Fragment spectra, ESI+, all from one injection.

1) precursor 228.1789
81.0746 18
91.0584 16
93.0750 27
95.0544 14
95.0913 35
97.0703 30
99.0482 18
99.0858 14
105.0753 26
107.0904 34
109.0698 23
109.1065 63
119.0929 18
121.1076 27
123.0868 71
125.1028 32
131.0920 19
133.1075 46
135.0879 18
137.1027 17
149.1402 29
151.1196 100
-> Low-mass fragments fit 149.1402 C5H17N4O+. Retention time: 3.4 min.

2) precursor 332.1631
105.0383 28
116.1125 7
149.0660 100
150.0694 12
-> Tentative composition C16H27ClNO4+. This scan alone may not settle the call. Much of the strong signal is not assigned to this ion. Retention time: 2.9 min.

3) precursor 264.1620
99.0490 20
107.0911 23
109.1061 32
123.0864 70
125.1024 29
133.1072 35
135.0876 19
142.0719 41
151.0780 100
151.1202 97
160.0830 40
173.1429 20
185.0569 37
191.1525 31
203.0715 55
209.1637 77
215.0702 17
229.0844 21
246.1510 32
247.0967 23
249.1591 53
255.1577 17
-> Mass differences fit H2O to 246.1510. Retention time: 3.4 min.

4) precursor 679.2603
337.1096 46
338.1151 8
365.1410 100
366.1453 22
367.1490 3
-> Formula candidates: C33H43O15+ 0.44. Retention time: 1.3 min.

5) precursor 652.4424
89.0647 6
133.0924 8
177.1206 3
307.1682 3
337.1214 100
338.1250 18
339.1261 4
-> Formula candidates: C33H66NO9S+ 0.11. Retention time: 3.5 min.

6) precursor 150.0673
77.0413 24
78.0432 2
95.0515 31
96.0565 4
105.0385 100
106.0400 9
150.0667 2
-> C7H8N3O+; most likely C7H7N3O as [M+H]+. No structure assigned. Much of the strong signal is not assigned to this ion. Retention time: 2.2 min.

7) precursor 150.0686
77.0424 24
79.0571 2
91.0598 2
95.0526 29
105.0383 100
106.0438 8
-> Formula candidates: C4H12N3OS+ 0.09. Retention time: 2.7 min.

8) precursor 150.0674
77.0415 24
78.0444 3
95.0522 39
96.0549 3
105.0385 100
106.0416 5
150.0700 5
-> C7H8N3O+; most likely C7H7N3O as [M+H]+. No structure assigned. Much of the strong signal is not assigned to this ion. Retention time: 2.2 min.

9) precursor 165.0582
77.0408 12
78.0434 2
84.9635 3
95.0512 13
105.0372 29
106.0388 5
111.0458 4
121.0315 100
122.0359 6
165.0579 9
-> Mass differences fit C2H4O2 to 105.0372. Formula candidates: C6H13O3S+ 0.81. If right, neutral C6H12O3S, [M+H]+. Assuming C6H13O3S+: main product ions: 121.0315 C4H9O2S+, 105.0372 C4H9OS+, 95.0512 C6H7O+, 77.0408 C3H9S+. Retention time: 5.1 min.

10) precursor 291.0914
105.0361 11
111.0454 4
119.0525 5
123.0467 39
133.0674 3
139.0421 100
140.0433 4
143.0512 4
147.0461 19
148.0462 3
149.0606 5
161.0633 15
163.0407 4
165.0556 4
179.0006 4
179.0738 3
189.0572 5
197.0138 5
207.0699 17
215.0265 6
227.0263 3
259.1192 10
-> Formula candidates: C13H15N4O2S+ 0.45. Retention time: 1.4 min.

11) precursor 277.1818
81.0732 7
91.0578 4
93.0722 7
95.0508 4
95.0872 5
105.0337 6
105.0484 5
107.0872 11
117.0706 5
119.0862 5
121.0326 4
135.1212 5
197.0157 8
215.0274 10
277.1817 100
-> Ion formula C17H25O3+; adduct and structure open. This scan alone may not settle the call. Retention time: 5.3 min.

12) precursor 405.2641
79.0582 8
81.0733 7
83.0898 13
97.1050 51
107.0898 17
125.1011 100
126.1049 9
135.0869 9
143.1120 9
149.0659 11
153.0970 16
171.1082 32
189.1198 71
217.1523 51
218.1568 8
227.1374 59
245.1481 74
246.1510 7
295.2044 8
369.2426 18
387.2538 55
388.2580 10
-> Ion formula C24H37O5+; adduct and structure open. This scan alone may not settle the call. Much of the strong signal is not assigned to this ion. Retention time: 4.7 min.

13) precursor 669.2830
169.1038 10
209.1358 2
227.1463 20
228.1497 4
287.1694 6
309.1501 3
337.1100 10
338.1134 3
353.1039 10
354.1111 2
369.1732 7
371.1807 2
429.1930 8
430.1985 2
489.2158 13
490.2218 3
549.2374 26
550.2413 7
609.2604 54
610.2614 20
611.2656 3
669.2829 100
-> Mass differences fit C2H4O2 to 609.2604, C6H12O6 to 489.2158. Retention time: 5.3 min.

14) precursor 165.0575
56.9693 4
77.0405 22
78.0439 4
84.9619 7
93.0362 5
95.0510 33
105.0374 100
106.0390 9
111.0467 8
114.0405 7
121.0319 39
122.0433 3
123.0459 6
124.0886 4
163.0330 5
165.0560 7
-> Mass differences fit C2H4O2 to 105.0374. Formula candidates: C6H13O3S+ 0.56. If right, neutral C6H12O3S, [M+H]+. Assuming C6H13O3S+: fragment formulas: 123.0459 C4H11O2S+, 121.0319 C4H9O2S+, 105.0374 C4H9OS+, 95.0510 C6H7O+, 93.0362 C3H9OS+. Retention time: 5.2 min.

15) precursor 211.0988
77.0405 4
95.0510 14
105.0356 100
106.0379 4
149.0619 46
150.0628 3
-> Tentative composition C11H15O4+. This scan alone may not settle the call. Much of the strong signal is not assigned to this ion. Retention time: 1.2 min.

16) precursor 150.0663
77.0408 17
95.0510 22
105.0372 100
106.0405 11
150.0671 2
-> C7H8N3O+; most likely C7H7N3O as [M+H]+. No structure assigned. Much of the strong signal is not assigned to this ion. Retention time: 1.6 min.

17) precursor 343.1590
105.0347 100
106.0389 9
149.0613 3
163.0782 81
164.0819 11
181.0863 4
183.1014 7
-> [M+H]+ of C20H22O5; best candidate, uncertain: Di(propylene glycol) dibenzoate, CC(COCC(C)OC(=O)c1ccccc1)OC(=O)c1ccccc1. Class: Benzene and substituted derivatives. Retention time: 1.2 min.
Possible structures for C20H22O5 [M+H]+ (probability): Di(propylene glycol) dibenzoate, CC(COCC(C)OC(=O)c1ccccc1)OC(=O)c1ccccc1 0.60; 2-(2-benzoyloxypropoxy)propyl benzoate, CC(COC(=O)c1ccccc1)OCC(C)OC(=O)c1ccccc1 0.11; 3-(3-benzoyloxypropoxy)propyl benzoate, O=C(OCCCOCCCOC(=O)c1ccccc1)c1ccccc1 0.10; 2-(1-benzoyloxypropan-2-yloxy)propyl benzoate, CC(COC(=O)c1ccccc1)OC(C)COC(=O)c1ccccc1 0.09; none of these 0.10
Peak assignments: 183.1014: C10H15O3+; 181.0863: C10H13O3+; 105.0347: C7H5O+

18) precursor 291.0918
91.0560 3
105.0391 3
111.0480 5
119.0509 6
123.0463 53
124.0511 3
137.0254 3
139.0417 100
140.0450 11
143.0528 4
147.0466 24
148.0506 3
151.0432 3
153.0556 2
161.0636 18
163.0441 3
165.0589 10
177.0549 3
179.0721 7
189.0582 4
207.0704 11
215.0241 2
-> Formula candidates: C13H15N4O2S+ 0.40. Retention time: 1.6 min.

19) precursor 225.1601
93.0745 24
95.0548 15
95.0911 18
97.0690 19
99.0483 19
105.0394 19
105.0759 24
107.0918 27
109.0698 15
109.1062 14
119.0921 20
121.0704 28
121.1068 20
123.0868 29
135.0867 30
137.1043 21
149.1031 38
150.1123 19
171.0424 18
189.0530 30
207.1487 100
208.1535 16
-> Tentative composition C12H21N2O2+. This spectrum alone may not be enough to confirm it. Much of the strong signal is not assigned to this ion. Retention time: 3.5 min.

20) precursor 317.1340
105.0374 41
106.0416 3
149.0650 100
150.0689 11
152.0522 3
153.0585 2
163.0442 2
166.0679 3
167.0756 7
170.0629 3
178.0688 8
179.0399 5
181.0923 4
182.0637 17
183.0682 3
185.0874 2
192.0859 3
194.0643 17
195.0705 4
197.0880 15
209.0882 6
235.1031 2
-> Formula candidates: C17H21N2O2S+ 0.11. Retention time: 2.5 min.

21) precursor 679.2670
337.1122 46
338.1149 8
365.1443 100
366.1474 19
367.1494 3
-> Formula candidates: C33H43O15+ 0.11. Retention time: 1.8 min.

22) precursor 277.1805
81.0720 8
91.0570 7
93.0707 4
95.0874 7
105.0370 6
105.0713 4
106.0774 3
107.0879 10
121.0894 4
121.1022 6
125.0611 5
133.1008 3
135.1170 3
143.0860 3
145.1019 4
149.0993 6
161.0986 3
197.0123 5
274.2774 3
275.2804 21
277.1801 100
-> Tentative composition C17H25O3+. This scan alone may not settle the call. Retention time: 5.4 min.

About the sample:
Organism or sample type: Homo sapiens
Acquired on: maXis
Study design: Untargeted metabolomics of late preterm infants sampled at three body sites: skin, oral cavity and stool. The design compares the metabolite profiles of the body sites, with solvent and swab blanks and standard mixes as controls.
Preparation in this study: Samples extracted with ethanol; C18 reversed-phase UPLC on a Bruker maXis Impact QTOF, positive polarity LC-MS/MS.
Clinical group: healthy late preterm infant
Material: oral cavity swab
Method: C18 RP-UPLC maXis Impact positive mode
Accession: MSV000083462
